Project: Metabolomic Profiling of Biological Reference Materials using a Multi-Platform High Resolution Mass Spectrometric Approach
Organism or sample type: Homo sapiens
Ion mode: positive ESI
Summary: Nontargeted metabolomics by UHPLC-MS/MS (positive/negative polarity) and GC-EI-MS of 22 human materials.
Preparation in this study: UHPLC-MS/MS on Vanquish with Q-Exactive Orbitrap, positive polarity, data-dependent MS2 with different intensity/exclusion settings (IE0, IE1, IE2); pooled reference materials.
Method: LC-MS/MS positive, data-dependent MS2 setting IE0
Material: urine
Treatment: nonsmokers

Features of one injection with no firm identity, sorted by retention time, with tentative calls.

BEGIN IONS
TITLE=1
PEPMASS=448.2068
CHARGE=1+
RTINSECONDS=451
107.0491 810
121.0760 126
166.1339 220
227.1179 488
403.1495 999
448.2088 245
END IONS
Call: Likely CN(C)CCN(Cc1ccc(OC2OC(C(=O)O)C(O)C(O)C2O)cc1)c1ccccn1 or a close isomer (C22H29N3O7, [M+H]+). Estimated probability 0.77.
Peak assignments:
  448.2088 C22H30N3O7+ (precursor)
  403.1495 C20H23N2O7+ (C2H7N lost)
  227.1179 C14H15N2O+
  166.1339 C9H16N3+
  121.0760 C7H9N2+
  107.0491 C7H7O+
Structure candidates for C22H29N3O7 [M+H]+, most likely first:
  CN(C)CCN(Cc1ccc(OC2OC(C(=O)O)C(O)C(O)C2O)cc1)c1ccccn1 0.77
  something else 0.23

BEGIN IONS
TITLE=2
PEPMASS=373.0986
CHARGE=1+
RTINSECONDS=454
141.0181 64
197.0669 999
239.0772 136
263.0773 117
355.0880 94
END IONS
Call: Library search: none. Ranked ion formulas (unconfirmed): C13H17N4O9+ (score 0.89, explains 85%). If right, neutral C13H16N4O9, [M+H]+. If C13H17N4O9+: main product ions: 355.0880 C13H15N4O8+, 263.0773 C11H11N4O4+, 239.0772 C9H11N4O4+, 197.0669 C7H9N4O3+, 141.0181 C6H5O4+. Precursor loses C6H8O6 to 197.0669.

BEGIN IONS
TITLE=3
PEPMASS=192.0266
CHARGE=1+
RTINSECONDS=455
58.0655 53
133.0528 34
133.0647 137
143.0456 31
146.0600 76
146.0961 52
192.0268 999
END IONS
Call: The ion is C7H7NNaO4+. This ion alone may not settle the call.

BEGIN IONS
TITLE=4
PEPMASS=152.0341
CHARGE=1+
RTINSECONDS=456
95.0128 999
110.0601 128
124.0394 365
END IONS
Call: [M+H-H2O]+ of C7H7NO4; best candidate, uncertain: N-(2-furoyl)glycine, O=C(O)CNC(=O)c1ccco1. Estimated probability 0.64.
Peak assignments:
  124.0394 C6H6NO2+ (CO lost)
  95.0128 C5H3O2+ (C2H3NO lost)
Structure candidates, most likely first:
  N-(2-furoyl)glycine, O=C(O)CNC(=O)c1ccco1 as [M+H-H2O]+ 0.64
  2-(furan-2-yl)-4H-1,3-oxazol-5-one, O=C1CN=C(c2ccco2)O1 as [M+H]+ 0.04
  something else 0.32

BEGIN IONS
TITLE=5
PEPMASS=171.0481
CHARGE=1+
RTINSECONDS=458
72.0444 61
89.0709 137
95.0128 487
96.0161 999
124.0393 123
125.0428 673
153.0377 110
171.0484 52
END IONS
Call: The ion is C7H8NO4+. The selected precursor is its M+1 isotope peak.

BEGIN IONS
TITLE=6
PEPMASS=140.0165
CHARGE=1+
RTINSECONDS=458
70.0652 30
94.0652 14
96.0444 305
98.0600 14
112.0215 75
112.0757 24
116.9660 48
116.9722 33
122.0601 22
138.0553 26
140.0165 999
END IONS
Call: Ion formula probably C6H6NOS+. Estimated probability 0.66.
Peak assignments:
  140.0165 C6H6NOS+ (precursor)
  112.0215 C5H6NS+ (CO lost)
  96.0444 C5H6NO+ (CS lost)

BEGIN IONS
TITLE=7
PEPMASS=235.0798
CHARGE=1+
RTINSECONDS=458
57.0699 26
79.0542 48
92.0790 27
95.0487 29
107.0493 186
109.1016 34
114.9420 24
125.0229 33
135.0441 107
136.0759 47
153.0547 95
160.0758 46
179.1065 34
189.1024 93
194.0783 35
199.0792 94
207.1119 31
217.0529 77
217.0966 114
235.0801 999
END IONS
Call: The ion is C8H12N4NaO3+. This ion alone may not settle the call.

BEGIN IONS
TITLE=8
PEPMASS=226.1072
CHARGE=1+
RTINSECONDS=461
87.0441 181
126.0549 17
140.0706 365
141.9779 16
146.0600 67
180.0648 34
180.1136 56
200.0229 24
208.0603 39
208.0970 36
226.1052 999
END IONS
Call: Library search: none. Ranked ion formulas (unconfirmed): C11H16NO4+ (score 0.92, explains 55%). If right, neutral C11H15NO4, [M+H]+. If C11H16NO4+: fragments: 208.0970 C11H14NO3+, 180.0648 C9H10NO3+, 146.0600 C9H8NO+, 140.0706 C7H10NO2+, 126.0549 C6H8NO2+, 87.0441 C4H7O2+.

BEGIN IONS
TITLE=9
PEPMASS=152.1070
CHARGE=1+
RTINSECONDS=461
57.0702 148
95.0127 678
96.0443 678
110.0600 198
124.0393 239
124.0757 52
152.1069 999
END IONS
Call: Ion C9H14NO+, likely [M+H]+ of C9H13NO; structure open. Estimated probability 0.85.
Peak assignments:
  152.1069 C9H14NO+ (precursor)
  124.0757 C7H10NO+ (C2H4 lost)
  110.0600 C6H8NO+ (C3H6 lost)
  96.0443 C5H6NO+ (C4H8 lost)
  57.0702 C4H9+ (C5H5NO lost)

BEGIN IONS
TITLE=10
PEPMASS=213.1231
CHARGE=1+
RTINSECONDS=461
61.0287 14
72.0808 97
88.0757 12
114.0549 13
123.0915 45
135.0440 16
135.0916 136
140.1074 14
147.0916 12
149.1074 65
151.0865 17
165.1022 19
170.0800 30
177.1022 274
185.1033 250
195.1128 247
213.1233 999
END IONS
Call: Ion C10H17N2O3+, likely [M+H]+ of C10H16N2O3; structure open. Estimated probability 0.85.
Peak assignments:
  213.1233 C10H17N2O3+ (precursor)
  195.1128 C10H15N2O2+ (H2O lost)
  177.1022 C10H13N2O+ (2 H2O lost)
  165.1022 C9H13N2O+ (CH4O2 lost)
  151.0865 C8H11N2O+ (C2H6O2 lost)
  149.1074 C9H13N2+ (CH2O2 + H2O lost)
  147.0916 C9H11N2+ (CH6O3 lost)
  140.1074 C8H14NO+ (C2H3NO2 lost)
  135.0916 C8H11N2+ (C2H6O3 lost)
  135.0440 C8H7O2+ (C2H10N2O lost)
  123.0915 C7H11N2+ (C3H6O3 lost)
  114.0549 C5H8NO2+ (C5H9NO lost)
  88.0757 C4H10NO+
  72.0808 C4H10N+
  61.0287 C2H5O2+

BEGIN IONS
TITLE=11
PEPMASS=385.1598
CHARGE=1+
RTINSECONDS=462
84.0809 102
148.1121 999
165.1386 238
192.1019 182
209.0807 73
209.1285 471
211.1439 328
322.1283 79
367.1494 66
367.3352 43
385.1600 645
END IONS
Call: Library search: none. Ranked ion formulas (unconfirmed): C17H25N2O8+ (score 0.87, explains 87%). If right, neutral C17H24N2O8, [M+H]+. If C17H25N2O8+: main product ions: 367.1494 C17H23N2O7+, 322.1283 C16H20NO6+, 211.1439 C11H19N2O2+, 209.1285 C11H17N2O2+, 209.0807 C11H13O4+, 192.1019 C11H14NO2+, 165.1386 C10H17N2+, 148.1121 C10H14N+, 84.0809 C5H10N+. Precursor loses C6H8O6 to 209.1285.

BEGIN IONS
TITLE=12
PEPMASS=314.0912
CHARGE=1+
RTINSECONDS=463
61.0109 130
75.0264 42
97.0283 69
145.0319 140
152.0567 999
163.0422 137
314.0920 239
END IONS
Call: [M+H]+ of C11H15N5O4S, probably CSCC1OC(n2cnc3c(=O)[nH]c(N)nc32)C(O)C1O. Estimated probability 0.74.
Peak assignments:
  314.0920 C11H16N5O4S+ (precursor)
  163.0422 C6H11O3S+
  152.0567 C5H6N5O+ protonated guanine
  145.0319 C6H9O2S+
  97.0283 C5H5O2+
  75.0264 C3H7S+
  61.0109 C2H5S+
Structure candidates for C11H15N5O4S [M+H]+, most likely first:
  CSCC1OC(n2cnc3c(=O)[nH]c(N)nc32)C(O)C1O 0.74
  something else 0.26

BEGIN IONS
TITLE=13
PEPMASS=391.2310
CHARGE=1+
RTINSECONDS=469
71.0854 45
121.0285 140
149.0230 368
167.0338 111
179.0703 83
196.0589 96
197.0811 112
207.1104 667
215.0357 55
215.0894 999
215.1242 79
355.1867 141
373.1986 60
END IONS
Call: [2M+Na]+ of C9H16N2O2, probably N-[3-(2-oxopyrrolidin-1-yl)propyl]acetamide, CC(=O)NCCCN1CCCC1=O. This ion alone may not settle the call. Estimated probability 0.72.
Peak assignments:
  215.0894 C9H12N4NaO+
  207.1104 C9H16N2NaO2+
  197.0811 C10H13O4+
  179.0703 C10H11O3+
  149.0230 C8H5O3+
  121.0285 C7H5O2+
  71.0854 C5H11+

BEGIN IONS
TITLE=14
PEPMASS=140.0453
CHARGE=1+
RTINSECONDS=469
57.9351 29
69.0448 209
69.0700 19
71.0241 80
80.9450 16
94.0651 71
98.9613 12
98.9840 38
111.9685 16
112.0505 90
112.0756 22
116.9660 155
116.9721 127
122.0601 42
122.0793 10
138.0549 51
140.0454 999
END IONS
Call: Ion formula probably C5H6N3O2+.

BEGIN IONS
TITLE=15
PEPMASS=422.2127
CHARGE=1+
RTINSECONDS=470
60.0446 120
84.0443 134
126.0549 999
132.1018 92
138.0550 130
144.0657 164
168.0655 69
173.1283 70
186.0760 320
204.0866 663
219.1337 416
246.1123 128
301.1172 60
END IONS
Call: Ion C17H32N3O9+, likely [M+H]+ of C17H31N3O9; structure open. Estimated probability 0.90.
Peak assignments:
  246.1123 C14H16NO3+
  219.1337 C9H19N2O4+
  204.0866 C8H14NO5+
  186.0760 C8H12NO4+
  173.1283 C8H17N2O2+
  168.0655 C8H10NO3+
  144.0657 C6H10NO3+
  138.0550 C7H8NO2+
  132.1018 C6H14NO2+
  126.0549 C6H8NO2+
  84.0443 C4H6NO+
  60.0446 C2H6NO+
Structure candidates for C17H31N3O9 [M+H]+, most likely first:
  CC(=O)NC1C(OC(C)C(N)C(=O)NC(C(=O)O)C(C)C)OC(CO)C(O)C1O (in silico) 0.17
  something else 0.83
